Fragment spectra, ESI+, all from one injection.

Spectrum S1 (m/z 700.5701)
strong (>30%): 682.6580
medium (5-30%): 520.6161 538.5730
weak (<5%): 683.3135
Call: Ion formula C40H78NO8+; adduct and structure open. A better scan would help confirm this. Much of the strong signal is not assigned to this ion. Retention 51.9 min.

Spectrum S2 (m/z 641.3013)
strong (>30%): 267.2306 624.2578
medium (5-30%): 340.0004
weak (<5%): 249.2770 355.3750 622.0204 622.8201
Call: Tentative formulas, best first: C28H49O16+, score 0.23. Retention 52.2 min.

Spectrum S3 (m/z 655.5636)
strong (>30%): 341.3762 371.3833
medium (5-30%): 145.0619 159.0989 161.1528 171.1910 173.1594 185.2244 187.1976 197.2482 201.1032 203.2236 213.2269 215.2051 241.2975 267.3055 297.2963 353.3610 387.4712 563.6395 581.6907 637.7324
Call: Ion formula C43H75O4+; adduct and structure open. A better scan would help confirm this. Retention 52.0 min.

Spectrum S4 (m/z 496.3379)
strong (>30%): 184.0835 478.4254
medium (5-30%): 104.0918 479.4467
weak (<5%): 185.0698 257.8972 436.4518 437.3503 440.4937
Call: Ion formula C24H51NO7P+; adduct and structure open. Much of the strong signal is not assigned to this ion. Retention 51.6 min.

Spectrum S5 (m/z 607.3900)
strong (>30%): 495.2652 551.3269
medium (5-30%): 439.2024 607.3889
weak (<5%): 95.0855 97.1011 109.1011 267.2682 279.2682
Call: Peaks explained: 551.3269 C34H48O4P+, 495.2652 C30H40O4P+. Likely formula C38H55O4P ([M+H]+, ion C38H56O4P+). Confidence 0.85. Retention 54.7 min.
Candidates for C38H55O4P [M+H]+, with the chance of each: 16% CC(C)(C)c1ccc(OP(=O)(Oc2ccc(C(C)(C)C)cc2C(C)(C)C)Oc2ccc(C(C)(C)C)cc2C(C)(C)C)cc1 (in silico); 4% (2-tert-butylphenyl) bis(2,4-ditert-butylphenyl) phosphate, CC(C)(C)c1ccc(OP(=O)(Oc2ccccc2C(C)(C)C)Oc2ccc(C(C)(C)C)cc2C(C)(C)C)c(C(C)(C)C)c1; 80% not listed

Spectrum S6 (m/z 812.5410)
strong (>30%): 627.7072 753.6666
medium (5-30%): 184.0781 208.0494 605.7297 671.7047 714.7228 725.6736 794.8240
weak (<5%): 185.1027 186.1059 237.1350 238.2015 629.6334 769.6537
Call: Ion formula probably C44H79NO10P+. Much of the strong signal is not assigned to this ion. Retention 54.0 min.

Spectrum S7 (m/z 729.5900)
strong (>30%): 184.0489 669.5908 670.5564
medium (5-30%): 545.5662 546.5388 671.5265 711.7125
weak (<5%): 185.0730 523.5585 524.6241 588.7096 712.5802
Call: Tentative formulas, best first: C41H82N2O6P+, score 0.26. Retention 51.1 min.

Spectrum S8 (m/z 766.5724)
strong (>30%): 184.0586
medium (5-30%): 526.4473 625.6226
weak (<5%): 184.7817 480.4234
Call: Ion formula probably C44H81NO7P+. A better scan would help confirm this. Retention 54.4 min.

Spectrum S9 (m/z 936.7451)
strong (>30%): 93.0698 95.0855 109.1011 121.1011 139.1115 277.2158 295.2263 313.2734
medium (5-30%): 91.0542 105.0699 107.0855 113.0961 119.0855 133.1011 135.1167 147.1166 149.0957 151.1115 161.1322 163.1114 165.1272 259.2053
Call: Fragment formulas: 313.2734 C19H37O3+, 295.2263 C18H31O3+, 277.2158 C18H29O2+, 139.1115 C9H15O+, 121.1011 C9H13+, 95.0855 C7H11+. Ion formula probably C55H102NO10+. Retention 55.6 min.

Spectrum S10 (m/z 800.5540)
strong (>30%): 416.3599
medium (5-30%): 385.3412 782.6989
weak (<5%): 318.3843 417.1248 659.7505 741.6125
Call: Ion formula probably C47H79NO7P+. A better scan would help confirm this. Retention 55.4 min.

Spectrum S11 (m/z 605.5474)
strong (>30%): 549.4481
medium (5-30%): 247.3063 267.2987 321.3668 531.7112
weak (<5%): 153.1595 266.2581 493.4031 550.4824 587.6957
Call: Ion formula C39H73O4+; adduct and structure open. A better scan would help confirm this. Retention 52.2 min.

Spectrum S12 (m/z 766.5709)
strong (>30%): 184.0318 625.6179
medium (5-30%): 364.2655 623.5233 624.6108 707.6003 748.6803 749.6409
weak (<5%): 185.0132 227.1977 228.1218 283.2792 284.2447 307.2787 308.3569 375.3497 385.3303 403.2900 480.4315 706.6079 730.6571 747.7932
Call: Fragment formulas: 624.6108 C43H78NO+, 385.3303 C23H45O4+, 364.2655 C25H34NO+. Ion formula probably C44H81NO7P+. Confidence 0.51. Retention 51.8 min.

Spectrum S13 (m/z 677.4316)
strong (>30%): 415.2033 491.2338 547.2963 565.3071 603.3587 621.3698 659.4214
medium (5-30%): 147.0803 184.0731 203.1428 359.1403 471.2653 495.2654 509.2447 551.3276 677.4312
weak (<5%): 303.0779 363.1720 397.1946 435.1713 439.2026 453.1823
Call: Ion formula probably C42H62O5P+. Confidence 0.51. Retention 51.3 min.

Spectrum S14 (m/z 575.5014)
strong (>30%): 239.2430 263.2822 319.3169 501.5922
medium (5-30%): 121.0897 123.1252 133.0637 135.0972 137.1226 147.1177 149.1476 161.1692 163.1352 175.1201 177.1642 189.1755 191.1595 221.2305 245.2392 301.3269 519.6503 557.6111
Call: Ion formula C37H67O4+; adduct and structure open. A better scan would help confirm this. Retention 53.4 min.

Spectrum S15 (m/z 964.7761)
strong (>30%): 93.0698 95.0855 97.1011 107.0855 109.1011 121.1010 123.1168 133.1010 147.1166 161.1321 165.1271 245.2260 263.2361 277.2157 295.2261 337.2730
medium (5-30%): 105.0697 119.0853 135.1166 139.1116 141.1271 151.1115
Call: Fragment formulas: 277.2157 C18H29O2+, 95.0855 C7H11+. Ion formula probably C57H106NO10+. Retention 55.7 min.

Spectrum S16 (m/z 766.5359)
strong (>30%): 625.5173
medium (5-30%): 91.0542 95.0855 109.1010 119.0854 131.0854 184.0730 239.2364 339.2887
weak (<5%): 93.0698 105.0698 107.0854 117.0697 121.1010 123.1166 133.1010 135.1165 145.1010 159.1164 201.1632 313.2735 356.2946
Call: Main product ions: 339.2887 C21H39O3+, 95.0855 C7H11+. Ion formula C43H77NO8P+; adduct and structure open. Retention 53.4 min.

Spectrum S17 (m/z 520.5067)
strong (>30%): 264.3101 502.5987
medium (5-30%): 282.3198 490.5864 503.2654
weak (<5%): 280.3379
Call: Ion formula C34H66NO2+; adduct and structure open. A better scan would help confirm this. Much of the strong signal is not assigned to this ion. Retention 51.9 min.

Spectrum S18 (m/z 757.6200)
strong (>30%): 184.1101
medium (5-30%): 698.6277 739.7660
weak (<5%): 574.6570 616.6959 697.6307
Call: Likely formula C43H85N2O6P ([M+H]+, ion C43H86N2O6P+). Class: Sphingolipids. Confidence 0.73. Retention 55.5 min.

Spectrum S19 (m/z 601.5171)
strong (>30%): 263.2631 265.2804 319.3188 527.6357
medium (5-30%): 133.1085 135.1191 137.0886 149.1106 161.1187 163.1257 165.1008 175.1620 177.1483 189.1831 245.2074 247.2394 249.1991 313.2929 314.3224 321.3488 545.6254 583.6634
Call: Ion formula probably C39H69O4+. A better scan would help confirm this. Retention 53.9 min.

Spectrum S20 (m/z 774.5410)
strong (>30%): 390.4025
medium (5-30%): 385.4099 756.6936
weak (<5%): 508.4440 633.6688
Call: Ion formula C45H77NO7P+; adduct and structure open. A better scan would help confirm this. Much of the strong signal is not assigned to this ion. Retention 55.0 min.

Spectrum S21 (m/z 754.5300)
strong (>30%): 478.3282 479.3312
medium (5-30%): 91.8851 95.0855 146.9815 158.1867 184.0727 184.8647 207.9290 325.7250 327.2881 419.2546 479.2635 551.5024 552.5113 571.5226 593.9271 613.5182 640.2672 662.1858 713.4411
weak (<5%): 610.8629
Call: Tentative formulas, best first: C40H78NNaO8P+, score 0.10. Low-mass fragments fit 95.0855 C7H11+. Retention 54.9 min.

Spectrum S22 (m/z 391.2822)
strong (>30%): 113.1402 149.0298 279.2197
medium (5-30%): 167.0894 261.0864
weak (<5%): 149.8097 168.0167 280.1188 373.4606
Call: Ion formula probably C24H39O4+. A better scan would help confirm this. Much of the strong signal is not assigned to this ion. Retention 52.6 min.

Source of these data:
Organism: Mus musculus; MERS coronavirus
Mass spectrometer: LTQ Orbitrap Velos
Dose: 5x10^6 pfu
Material: lung
Strain: C57BL/6J-hDPP4
Treatment: icMERS-CoV MA1 infection, 5x10^6 pfu
Method: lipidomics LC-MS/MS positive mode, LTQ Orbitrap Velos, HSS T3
Time: day 4
Data set: Mouse lung lipidome response to an icMERS coronavirus MM001
Accession: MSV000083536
